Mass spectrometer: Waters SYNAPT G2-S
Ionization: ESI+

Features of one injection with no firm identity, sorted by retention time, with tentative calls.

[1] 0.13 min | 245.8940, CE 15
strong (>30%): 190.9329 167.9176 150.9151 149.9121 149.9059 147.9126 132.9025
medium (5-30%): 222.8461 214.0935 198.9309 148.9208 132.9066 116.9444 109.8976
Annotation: Reads as inorganic or metal-containing ion. A better scan would help confirm this. (p = 0.78)

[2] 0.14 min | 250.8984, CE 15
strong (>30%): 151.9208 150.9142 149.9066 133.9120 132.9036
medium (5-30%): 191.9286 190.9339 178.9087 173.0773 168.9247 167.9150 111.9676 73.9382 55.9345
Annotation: Reads as inorganic or metal-containing ion. A better scan would help confirm this. (p = 0.78)

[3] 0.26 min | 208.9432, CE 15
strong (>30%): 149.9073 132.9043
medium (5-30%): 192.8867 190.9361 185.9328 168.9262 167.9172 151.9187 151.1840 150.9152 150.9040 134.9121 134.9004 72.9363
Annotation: Reads as inorganic or metal-containing ion. (p = 0.80)

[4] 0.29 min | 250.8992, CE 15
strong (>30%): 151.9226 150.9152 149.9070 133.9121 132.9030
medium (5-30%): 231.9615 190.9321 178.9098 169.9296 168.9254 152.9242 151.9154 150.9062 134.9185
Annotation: Reads as inorganic or metal-containing ion. A better scan would help confirm this. (p = 0.78)

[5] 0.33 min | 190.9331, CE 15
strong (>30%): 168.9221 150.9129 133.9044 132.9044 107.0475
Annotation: Reads as inorganic or metal-containing ion. A better scan would help confirm this. (p = 0.78)

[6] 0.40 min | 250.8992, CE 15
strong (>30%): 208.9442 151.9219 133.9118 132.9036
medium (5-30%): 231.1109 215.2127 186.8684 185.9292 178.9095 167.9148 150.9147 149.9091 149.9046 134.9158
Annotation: Reads as inorganic or metal-containing ion. A better scan would help confirm this. (p = 0.78)

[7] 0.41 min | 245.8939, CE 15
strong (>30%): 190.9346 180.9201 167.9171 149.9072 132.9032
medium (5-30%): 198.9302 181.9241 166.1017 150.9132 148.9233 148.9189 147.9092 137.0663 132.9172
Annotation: Reads as inorganic or metal-containing ion. A better scan would help confirm this. (p = 0.78)

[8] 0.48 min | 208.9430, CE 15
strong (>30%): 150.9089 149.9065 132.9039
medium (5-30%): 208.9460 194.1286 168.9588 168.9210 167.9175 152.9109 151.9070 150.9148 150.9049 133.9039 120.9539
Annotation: Reads as inorganic or metal-containing ion. (p = 0.80)

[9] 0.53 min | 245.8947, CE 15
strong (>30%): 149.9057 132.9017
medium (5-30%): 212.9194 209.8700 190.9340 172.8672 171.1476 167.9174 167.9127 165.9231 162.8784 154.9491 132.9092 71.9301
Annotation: Reads as inorganic or metal-containing ion. A better scan would help confirm this. (p = 0.78)

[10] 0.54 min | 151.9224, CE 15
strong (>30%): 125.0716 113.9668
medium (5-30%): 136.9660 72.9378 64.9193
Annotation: Reads as inorganic or metal-containing ion. A better scan would help confirm this. (p = 0.78)

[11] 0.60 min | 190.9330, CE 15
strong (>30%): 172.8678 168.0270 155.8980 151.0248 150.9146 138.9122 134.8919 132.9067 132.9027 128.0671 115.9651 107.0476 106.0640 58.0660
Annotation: Reads as inorganic or metal-containing ion. A better scan would help confirm this. (p = 0.78)

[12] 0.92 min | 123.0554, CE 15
strong (>30%): 123.0559 [precursor]
medium (5-30%): 107.8949 106.0275 81.0517 80.0492 [C5H6N+ loss of HNCO] 78.0344 [C5H4N+ loss of CH3NO]
weak (<5%): 106.0237 90.9355 81.0351
Annotation: [M+H]+ of C6H6N2O, probably Nicotinamide, NC(=O)c1cccnc1. A better scan would help confirm this. (p = 0.87).
Ranked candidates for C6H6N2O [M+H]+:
Nicotinamide, NC(=O)c1cccnc1: 87%
something else: 13%

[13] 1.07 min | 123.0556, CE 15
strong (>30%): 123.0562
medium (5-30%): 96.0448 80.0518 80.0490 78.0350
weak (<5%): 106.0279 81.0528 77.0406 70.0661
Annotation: Losses from the precursor: HCN to 96.0448, CH3NO to 78.0350.

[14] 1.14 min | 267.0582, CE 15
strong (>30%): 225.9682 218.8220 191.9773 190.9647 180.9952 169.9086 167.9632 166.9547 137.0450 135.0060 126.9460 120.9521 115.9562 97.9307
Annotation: No confident match or formula.

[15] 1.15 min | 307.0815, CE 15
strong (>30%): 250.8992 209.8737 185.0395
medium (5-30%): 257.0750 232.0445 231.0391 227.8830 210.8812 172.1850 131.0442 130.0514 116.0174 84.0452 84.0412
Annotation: Reads as multiply charged ion. This ion alone may not settle the call. (p = 0.90)

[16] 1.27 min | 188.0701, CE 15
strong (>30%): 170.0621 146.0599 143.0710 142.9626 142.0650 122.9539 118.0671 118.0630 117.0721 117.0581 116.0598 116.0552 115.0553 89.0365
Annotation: Ion formula C11H10NO2+; adduct and structure open. Much of the strong signal is not assigned to this ion.

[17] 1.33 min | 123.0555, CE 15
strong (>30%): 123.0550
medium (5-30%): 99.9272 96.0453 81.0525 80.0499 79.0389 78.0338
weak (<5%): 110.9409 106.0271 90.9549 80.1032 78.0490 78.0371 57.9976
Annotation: Losses from the precursor: HCN to 96.0453, HNCO to 80.0499, CH3NO to 78.0338.

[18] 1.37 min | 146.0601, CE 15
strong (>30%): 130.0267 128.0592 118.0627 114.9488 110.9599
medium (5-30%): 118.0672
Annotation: Ion formula C9H8NO+; adduct and structure open. A better scan would help confirm this. Much of the strong signal is not assigned to this ion.

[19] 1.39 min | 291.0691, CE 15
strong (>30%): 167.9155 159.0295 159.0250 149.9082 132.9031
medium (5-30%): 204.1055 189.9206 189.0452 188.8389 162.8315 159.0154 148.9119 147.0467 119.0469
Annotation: Tentative composition C10H12N4NaO5+. This ion alone may not settle the call. Much of the strong signal is not assigned to this ion.

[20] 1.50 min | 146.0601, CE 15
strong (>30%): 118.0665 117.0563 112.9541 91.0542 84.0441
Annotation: Ion formula C9H8NO+; adduct and structure open. A better scan would help confirm this.

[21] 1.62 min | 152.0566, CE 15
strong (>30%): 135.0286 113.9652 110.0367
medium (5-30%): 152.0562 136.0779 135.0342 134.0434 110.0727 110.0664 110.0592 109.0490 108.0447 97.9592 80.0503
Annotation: Tentative composition C5H6N5O+.

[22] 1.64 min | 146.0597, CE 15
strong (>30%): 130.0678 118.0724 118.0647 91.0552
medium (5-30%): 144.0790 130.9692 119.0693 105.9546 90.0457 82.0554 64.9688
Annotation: Ion formula C9H8NO+; adduct and structure open. Much of the strong signal is not assigned to this ion.

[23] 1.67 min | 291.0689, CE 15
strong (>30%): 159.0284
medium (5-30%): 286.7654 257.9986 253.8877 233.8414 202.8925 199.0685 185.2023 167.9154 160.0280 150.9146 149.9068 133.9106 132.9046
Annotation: Ion formula C10H12N4NaO5+; adduct and structure open. This ion alone may not settle the call. Much of the strong signal is not assigned to this ion.

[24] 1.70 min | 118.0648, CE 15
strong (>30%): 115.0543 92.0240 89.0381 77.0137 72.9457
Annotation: Tentative composition C8H8N+. Much of the strong signal is not assigned to this ion. The spectrum may be mixed.

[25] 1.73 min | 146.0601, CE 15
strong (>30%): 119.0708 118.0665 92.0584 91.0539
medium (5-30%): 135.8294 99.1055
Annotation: Ion formula C9H8NO+; adduct and structure open. A better scan would help confirm this.

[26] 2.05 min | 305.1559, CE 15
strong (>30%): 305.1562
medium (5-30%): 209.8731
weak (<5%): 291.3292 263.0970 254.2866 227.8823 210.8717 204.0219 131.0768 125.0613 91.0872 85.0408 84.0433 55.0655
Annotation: No confident match or formula.

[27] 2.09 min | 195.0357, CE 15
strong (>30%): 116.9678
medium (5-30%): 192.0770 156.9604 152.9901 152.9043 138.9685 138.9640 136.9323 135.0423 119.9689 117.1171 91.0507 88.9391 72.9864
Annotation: Reads as inorganic or metal-containing ion. A better scan would help confirm this. (p = 0.78)

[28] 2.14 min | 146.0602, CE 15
strong (>30%): 118.0650 [C8H8N+ loss of CO]
medium (5-30%): 146.0608 [precursor] 144.0768 132.0660 131.0744 131.0583 118.0604 117.0579 [C8H7N+•] 92.0481 91.0558 77.0368
Annotation: Ion formula C9H8NO+; adduct and structure open. A better scan would help confirm this. (p = 0.98)

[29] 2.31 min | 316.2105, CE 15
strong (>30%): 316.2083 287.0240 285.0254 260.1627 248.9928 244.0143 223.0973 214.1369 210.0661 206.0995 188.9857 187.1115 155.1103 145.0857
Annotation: No annotation.
